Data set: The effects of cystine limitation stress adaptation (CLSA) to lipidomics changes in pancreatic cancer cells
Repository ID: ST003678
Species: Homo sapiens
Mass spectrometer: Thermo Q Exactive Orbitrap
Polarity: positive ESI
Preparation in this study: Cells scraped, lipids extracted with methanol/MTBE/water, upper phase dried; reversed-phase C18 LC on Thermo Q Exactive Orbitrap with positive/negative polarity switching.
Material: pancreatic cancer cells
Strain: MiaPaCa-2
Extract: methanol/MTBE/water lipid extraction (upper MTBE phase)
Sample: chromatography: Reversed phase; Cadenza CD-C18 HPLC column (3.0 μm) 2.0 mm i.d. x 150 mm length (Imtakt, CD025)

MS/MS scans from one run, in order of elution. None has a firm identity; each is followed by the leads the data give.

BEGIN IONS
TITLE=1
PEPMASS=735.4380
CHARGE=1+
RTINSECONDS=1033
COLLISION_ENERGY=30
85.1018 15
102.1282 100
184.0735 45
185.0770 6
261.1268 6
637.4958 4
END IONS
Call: Small ions: 102.1282 C6H16N+, 85.1018 C6H13+. Candidate ion formulas, none certain: C46H59N2O6+ (score 0.22, explains 87%).

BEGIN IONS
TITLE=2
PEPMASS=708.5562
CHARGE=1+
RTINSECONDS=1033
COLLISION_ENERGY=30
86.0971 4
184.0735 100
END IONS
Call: Candidate ion formulas, none certain: C45H74NO5+ (score 0.80, explains 93%).

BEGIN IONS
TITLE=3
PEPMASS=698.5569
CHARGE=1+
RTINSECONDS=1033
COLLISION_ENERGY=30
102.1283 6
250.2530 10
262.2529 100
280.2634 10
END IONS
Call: Tentatively the lipid HexCer 34:2;O2 (C40H75NO8, [M+H]+). Confidence 0.56.
Peak assignments: 102.1283 = C6H16N+ | 250.2530 = C17H32N+ | 262.2529 = C18H32N+ | 280.2634 = C18H34NO+

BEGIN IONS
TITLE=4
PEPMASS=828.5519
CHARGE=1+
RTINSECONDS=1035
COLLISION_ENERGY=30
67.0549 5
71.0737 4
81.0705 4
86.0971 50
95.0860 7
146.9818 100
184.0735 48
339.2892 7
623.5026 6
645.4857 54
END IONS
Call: Ion C46H80NNaO8P+, likely [M+Na]+ of C46H80NO8P; structure open. Likely class: Glycerophospholipids. Confidence 0.83.
Peak assignments: 67.0549 = C5H7+ | 81.0705 = C6H9+ | 86.0971 = C5H12N+ | 95.0860 = C7H11+ | 146.9818 = C2H5NaO4P+ | 339.2892 = C21H39O3+

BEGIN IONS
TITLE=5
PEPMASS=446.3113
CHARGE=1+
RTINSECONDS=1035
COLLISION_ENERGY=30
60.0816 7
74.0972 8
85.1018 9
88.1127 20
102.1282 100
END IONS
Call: Candidate ion formulas, none certain: C23H44NO7+ (score 0.81, explains 88%). Assuming C23H44NO7+: main product ions: 102.1282 C6H16N+, 88.1127 C5H14N+, 85.1018 C6H13+, 74.0972 C4H12N+, 60.0816 C3H10N+.

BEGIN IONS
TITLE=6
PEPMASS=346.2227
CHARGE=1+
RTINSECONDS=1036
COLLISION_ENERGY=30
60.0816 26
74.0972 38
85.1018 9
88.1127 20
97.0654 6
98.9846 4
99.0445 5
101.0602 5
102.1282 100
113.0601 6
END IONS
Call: Tentative composition C17H32NO6+. Confidence 0.89.
Peak assignments: 85.1018 = C6H13+ | 97.0654 = C6H9O+ | 99.0445 = C5H7O2+ | 101.0602 = C5H9O2+ | 113.0601 = C6H9O2+

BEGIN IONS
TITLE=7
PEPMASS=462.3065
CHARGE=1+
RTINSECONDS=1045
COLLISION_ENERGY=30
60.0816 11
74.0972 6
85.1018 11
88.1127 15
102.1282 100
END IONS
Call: Small ions: 102.1282 C6H16N+, 88.1127 C5H14N+, 85.1018 C6H13+, 74.0972 C4H12N+, 60.0816 C3H10N+. Candidate ion formulas, none certain: C23H44NO8+ (score 0.86, explains 95%).

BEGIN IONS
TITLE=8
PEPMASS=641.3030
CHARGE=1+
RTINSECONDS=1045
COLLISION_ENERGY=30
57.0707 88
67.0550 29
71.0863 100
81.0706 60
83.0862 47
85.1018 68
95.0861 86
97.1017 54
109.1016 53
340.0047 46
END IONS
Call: Small ions: 109.1016 C8H13+, 97.1017 C7H13+, 95.0861 C7H11+, 85.1018 C6H13+, 83.0862 C6H11+, 81.0706 C6H9+, 71.0863 C5H11+, 67.0550 C5H7+.

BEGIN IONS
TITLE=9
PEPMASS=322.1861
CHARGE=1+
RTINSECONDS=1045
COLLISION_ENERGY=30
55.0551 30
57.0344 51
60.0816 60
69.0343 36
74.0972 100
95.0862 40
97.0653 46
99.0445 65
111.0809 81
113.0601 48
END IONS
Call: Tentative composition C14H28NO7+. Confidence 0.76.
Peak assignments: 55.0551 = C4H7+ | 57.0344 = C3H5O+ | 69.0343 = C4H5O+ | 95.0862 = C7H11+ | 97.0653 = C6H9O+ | 99.0445 = C5H7O2+ | 111.0809 = C7H11O+ | 113.0601 = C6H9O2+

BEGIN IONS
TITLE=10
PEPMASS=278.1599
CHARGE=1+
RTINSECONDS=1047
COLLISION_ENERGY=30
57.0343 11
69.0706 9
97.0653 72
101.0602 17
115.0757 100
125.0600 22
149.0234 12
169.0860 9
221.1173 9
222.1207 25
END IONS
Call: Ion C12H24NO6+, likely [M+NH4]+ of C12H20O6; structure open. Confidence 0.80.
Peak assignments: 57.0343 = C3H5O+ | 69.0706 = C5H9+ | 97.0653 = C6H9O+ (loss of C6H15NO5) | 101.0602 = C5H9O2+ (loss of C7H15NO4) | 115.0757 = C6H11O2+ (loss of C6H13NO4) | 125.0600 = C7H9O2+ (loss of C5H15NO4) | 149.0234 = C8H5O3+ (loss of C4H19NO3) | 169.0860 = C9H13O3+ (loss of C3H11NO3)

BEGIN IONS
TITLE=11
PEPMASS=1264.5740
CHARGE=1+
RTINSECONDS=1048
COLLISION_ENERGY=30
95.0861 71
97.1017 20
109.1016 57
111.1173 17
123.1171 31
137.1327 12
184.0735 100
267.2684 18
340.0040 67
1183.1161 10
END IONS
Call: Small ions: 137.1327 C10H17+, 123.1171 C9H15+, 111.1173 C8H15+, 109.1016 C8H13+, 97.1017 C7H13+, 95.0861 C7H11+.

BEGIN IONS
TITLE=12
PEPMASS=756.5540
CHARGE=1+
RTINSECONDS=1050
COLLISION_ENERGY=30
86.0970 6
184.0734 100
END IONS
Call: Ion C42H79NO8P+, likely [M+H]+ of C42H78NO8P; structure open. Likely class: Glycerophospholipids. Confidence 0.93.
Peak assignments: 86.0970 = C5H12N+ | 184.0734 = C5H15NO4P+

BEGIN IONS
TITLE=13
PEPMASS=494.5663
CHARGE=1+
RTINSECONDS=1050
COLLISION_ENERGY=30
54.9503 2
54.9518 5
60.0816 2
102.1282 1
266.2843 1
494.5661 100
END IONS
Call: Small ions: 102.1282 C6H16N+, 60.0816 C3H10N+.

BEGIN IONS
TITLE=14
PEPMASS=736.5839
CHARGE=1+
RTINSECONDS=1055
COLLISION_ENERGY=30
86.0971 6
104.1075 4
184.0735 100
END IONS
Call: Tentatively the lipid PC O-32:0;O (C40H82NO8P, [M+H]+). Confidence 0.80.
Peak assignments: 86.0971 = C5H12N+ | 184.0735 = C5H15NO4P+

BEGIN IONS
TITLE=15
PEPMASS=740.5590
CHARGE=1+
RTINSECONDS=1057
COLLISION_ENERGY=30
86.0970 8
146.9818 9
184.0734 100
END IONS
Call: Probably PC O-34:4, C42H78NO7P, as [M+H]+. Confidence 0.88.
Peak assignments: 86.0970 = C5H12N+ | 184.0734 = C5H15NO4P+

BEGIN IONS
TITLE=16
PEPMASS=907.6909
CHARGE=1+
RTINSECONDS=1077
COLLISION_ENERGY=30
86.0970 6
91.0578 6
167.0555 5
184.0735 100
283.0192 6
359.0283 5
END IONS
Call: Tentatively the lipid PC 44:6 (C52H92NO8P, [M+NH4]+). Confidence 0.65.
Peak assignments: 86.0970 = C5H12N+ | 184.0735 = C5H15NO4P+

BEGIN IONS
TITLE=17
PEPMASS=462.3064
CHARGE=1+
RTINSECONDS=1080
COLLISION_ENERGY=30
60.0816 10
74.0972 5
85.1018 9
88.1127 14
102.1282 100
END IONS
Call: Small ions: 102.1282 C6H16N+, 88.1127 C5H14N+, 85.1018 C6H13+, 74.0972 C4H12N+, 60.0816 C3H10N+. Candidate ion formulas, none certain: C23H44NO8+ (score 0.85, explains 91%).

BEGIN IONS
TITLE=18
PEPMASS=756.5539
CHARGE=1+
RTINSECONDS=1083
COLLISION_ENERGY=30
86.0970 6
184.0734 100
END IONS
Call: Ion C42H79NO8P+, likely [M+H]+ of C42H78NO8P; structure open. Likely class: Glycerophospholipids. Confidence 0.93.
Peak assignments: 86.0970 = C5H12N+ | 184.0734 = C5H15NO4P+

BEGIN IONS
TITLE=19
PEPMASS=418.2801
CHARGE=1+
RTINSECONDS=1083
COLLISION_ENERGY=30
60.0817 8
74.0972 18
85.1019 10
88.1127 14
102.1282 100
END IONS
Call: Tentative composition C21H40NO7+. The call may need more than this one scan. Confidence 0.54.
Peak assignments: 85.1019 = C6H13+

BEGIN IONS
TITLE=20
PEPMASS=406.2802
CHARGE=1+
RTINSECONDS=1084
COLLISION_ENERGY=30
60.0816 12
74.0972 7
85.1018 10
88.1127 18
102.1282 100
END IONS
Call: Small ions: 102.1282 C6H16N+, 88.1127 C5H14N+, 85.1018 C6H13+, 74.0972 C4H12N+. Candidate ion formulas, none certain: C20H40NO7+ (score 0.90, explains 87%).

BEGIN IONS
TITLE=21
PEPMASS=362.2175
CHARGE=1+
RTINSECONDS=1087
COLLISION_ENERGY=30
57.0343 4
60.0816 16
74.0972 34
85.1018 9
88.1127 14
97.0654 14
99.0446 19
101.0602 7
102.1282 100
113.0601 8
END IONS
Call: Tentative composition C17H32NO7+. Confidence 0.88.
Peak assignments: 57.0343 = C3H5O+ | 85.1018 = C6H13+ | 97.0654 = C6H9O+ | 99.0446 = C5H7O2+ | 101.0602 = C5H9O2+ | 113.0601 = C6H9O2+

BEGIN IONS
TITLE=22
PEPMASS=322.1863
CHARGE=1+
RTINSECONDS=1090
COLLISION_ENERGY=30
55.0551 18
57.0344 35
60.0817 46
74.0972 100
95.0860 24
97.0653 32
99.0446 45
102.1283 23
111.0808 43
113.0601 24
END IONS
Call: Tentative composition C14H28NO7+. Confidence 0.76.
Peak assignments: 55.0551 = C4H7+ | 57.0344 = C3H5O+ | 95.0860 = C7H11+ | 97.0653 = C6H9O+ | 99.0446 = C5H7O2+ | 111.0808 = C7H11O+ | 113.0601 = C6H9O2+

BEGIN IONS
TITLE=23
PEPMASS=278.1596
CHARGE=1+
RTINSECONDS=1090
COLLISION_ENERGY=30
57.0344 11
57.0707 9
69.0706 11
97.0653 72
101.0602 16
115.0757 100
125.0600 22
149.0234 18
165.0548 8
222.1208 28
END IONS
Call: Ion C12H24NO6+, likely [M+NH4]+ of C12H20O6; structure open. Confidence 0.80.
Peak assignments: 57.0344 = C3H5O+ | 57.0707 = C4H9+ | 69.0706 = C5H9+ | 97.0653 = C6H9O+ (loss of C6H15NO5) | 101.0602 = C5H9O2+ (loss of C7H15NO4) | 115.0757 = C6H11O2+ (loss of C6H13NO4) | 125.0600 = C7H9O2+ (loss of C5H15NO4) | 149.0234 = C8H5O3+ (loss of C4H19NO3) | 165.0548 = C9H9O3+ (loss of C3H15NO3)

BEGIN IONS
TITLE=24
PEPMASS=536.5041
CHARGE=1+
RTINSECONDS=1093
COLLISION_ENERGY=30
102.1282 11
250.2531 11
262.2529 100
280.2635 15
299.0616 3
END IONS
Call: Tentatively the lipid Cer 34:2;O2 (C34H65NO3, [M+H]+). Confidence 0.52.
Peak assignments: 102.1282 = C6H16N+ | 250.2531 = C17H32N+ | 262.2529 = C18H32N+ | 280.2635 = C18H34NO+

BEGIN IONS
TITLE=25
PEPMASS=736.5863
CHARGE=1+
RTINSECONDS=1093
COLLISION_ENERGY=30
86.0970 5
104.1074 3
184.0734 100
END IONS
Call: Tentatively the lipid PC O-32:0;O (C40H82NO8P, [M+H]+). Confidence 0.82.
Peak assignments: 86.0970 = C5H12N+ | 184.0734 = C5H15NO4P+

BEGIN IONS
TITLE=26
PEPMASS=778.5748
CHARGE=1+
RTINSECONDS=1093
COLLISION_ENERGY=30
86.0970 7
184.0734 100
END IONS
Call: Tentative composition C45H81NO7P+. Confidence 0.81.
Peak assignments: 86.0970 = C5H12N+ | 184.0734 = C5H15NO4P+

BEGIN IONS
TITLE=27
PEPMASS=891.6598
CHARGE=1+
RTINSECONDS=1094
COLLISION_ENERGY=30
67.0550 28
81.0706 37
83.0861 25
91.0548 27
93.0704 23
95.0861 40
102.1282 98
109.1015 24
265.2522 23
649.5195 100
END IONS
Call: Probably PE 46:7, C51H88NO8P, as [M+NH4]+. Confidence 0.77.
Peak assignments: 67.0550 = C5H7+ | 81.0706 = C6H9+ | 83.0861 = C6H11+ | 91.0548 = C7H7+ | 93.0704 = C7H9+ | 95.0861 = C7H11+ | 102.1282 = C6H16N+ | 109.1015 = C8H13+ | 265.2522 = C18H33O+

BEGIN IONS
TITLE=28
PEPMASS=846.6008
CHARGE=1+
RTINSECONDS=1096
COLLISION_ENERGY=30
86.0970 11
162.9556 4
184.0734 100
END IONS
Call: Tentative composition C49H85NO8P+. Likely class: Glycerophospholipids. Confidence 0.82.
Peak assignments: 86.0970 = C5H12N+ | 184.0734 = C5H15NO4P+

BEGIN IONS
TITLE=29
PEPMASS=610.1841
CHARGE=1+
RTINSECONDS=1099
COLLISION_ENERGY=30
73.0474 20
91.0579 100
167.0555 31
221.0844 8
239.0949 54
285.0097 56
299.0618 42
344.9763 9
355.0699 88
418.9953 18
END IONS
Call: Likely siloxane background ion. Confidence 0.95.

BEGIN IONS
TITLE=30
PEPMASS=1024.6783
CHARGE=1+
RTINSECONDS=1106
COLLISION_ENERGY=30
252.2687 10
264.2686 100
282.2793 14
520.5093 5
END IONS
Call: Ion C52H98NO18+, likely [M+H]+ of C52H97NO18; structure open. Likely class: Sphingolipids. Confidence 0.98.
Peak assignments: 252.2687 = C17H34N+ | 264.2686 = C18H34N+ | 282.2793 = C18H36NO+
Chance of each structure for C52H97NO18 [M+H]+: CCCCCCCCCCCCCC=CC(O)C(COC1OC(CO)C(OC2OC(CO)C(OC3OC(CO)C(O)C(O)C3O)C(O)C2O)C(O)C1O)NC(=O)CCCCCCCCCCCCCCC: 0.29 | iGb3Cer d18:1/16:0, CCCCCCCCCCCCCC=CC(O)C(COC1OC(CO)C(OC2OC(CO)C(O)C(OC3OC(CO)C(O)C(O)C3O)C2O)C(O)C1O)NC(=O)CCCCCCCCCCCCCCC: 0.09 | CCCCCCCCCCCCCC=CC(O)C(COC1OC(COC2OC(COC3OC(CO)C(O)C(O)C3O)C(O)C(O)C2O)C(O)C(O)C1O)NC(=O)CCCCCCCCCCCCCCC: 0.05 | something else: 0.57

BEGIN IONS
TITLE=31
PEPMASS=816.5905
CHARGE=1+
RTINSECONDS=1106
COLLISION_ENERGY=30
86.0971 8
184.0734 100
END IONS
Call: Probably PC O-40:8, C48H82NO7P, as [M+H]+. Confidence 0.88.
Peak assignments: 86.0971 = C5H12N+ | 184.0734 = C5H15NO4P+

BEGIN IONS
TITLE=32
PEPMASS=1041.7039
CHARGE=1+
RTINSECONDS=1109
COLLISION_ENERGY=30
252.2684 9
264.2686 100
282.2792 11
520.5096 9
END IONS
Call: Tentatively iGb3Cer d18:1/16:0, CCCCCCCCCCCCCC=CC(O)C(COC1OC(CO)C(OC2OC(CO)C(O)C(OC3OC(CO)C(O)C(O)C3O)C2O)C(O)C1O)NC(=O)CCCCCCCCCCCCCCC or a related isomer (C52H97NO18, [M+NH4]+). Likely class: Sphingolipids. Confidence 0.52.
Peak assignments: 252.2684 = C17H34N+ | 264.2686 = C18H34N+ | 282.2792 = C18H36NO+

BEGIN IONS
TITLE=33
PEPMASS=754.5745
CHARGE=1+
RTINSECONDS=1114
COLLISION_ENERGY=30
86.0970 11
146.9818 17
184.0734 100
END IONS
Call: Tentative composition C43H81NO7P+. Confidence 0.66.
Peak assignments: 86.0970 = C5H12N+ | 184.0734 = C5H15NO4P+

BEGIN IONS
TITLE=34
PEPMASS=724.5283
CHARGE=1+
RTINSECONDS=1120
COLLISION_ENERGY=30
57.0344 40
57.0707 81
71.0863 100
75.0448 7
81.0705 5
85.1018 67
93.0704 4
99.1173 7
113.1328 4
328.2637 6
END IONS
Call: Tentative composition C41H75NO7P+. Confidence 0.53.
Peak assignments: 57.0344 = C3H5O+ | 57.0707 = C4H9+ | 71.0863 = C5H11+ | 75.0448 = C3H7O2+ | 81.0705 = C6H9+ | 85.1018 = C6H13+ | 93.0704 = C7H9+ | 99.1173 = C7H15+ | 113.1328 = C8H17+ | 328.2637 = C22H34NO+
